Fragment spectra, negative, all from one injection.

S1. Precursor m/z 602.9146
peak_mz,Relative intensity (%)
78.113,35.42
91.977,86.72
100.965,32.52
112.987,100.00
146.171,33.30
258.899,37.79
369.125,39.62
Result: Likely inorganic or metal-containing ion. (p = 0.65). Elutes at 28.4 min. CE 27.5.

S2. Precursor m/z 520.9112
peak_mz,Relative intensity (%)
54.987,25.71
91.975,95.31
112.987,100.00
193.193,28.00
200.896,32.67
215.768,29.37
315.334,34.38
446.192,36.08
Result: Likely inorganic or metal-containing ion. (p = 0.65). Elutes at 28.5 min. CE 27.5.

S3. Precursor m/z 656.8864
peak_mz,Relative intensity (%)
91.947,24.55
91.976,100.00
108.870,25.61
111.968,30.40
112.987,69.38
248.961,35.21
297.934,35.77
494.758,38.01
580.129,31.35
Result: Likely inorganic or metal-containing ion. (p = 0.65). Elutes at 28.6 min. CE 27.5.

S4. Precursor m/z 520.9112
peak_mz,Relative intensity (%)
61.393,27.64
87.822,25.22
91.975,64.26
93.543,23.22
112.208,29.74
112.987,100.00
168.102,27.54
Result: Likely inorganic or metal-containing ion. (p = 0.80). Elutes at 28.9 min. CE 27.5.

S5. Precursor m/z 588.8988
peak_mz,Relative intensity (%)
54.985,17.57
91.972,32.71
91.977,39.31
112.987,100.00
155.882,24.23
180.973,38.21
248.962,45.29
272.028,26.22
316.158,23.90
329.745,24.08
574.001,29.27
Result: Likely inorganic or metal-containing ion. (p = 0.80). Elutes at 28.9 min. CE 27.5.

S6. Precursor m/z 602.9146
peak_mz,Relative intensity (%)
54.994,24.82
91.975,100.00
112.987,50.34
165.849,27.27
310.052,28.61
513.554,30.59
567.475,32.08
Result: Likely inorganic or metal-containing ion. (p = 0.65). Elutes at 29.1 min. CE 27.5.

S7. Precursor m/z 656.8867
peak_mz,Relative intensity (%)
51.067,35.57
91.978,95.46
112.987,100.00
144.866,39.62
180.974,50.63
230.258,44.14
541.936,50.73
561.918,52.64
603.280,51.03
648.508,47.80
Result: Likely inorganic or metal-containing ion. (p = 0.65). Elutes at 29.4 min. CE 27.5.

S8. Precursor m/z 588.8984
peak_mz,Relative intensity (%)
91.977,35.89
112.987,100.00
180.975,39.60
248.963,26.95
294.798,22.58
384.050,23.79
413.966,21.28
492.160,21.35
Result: Likely inorganic or metal-containing ion. (p = 0.80). Elutes at 29.6 min. CE 27.5.

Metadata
Species: Mus musculus
Mass spectrometer: Thermo Q Exactive Orbitrap
Material: blood plasma
Treatment: dimethyl fumarate
Medium: linoleic acid-enriched diet
Sample: diet: LA; chromatography: Reversed phase; Thermo Acclaim C30 (150 x 2.1mm,3um); sample source: Plasma
Dataset: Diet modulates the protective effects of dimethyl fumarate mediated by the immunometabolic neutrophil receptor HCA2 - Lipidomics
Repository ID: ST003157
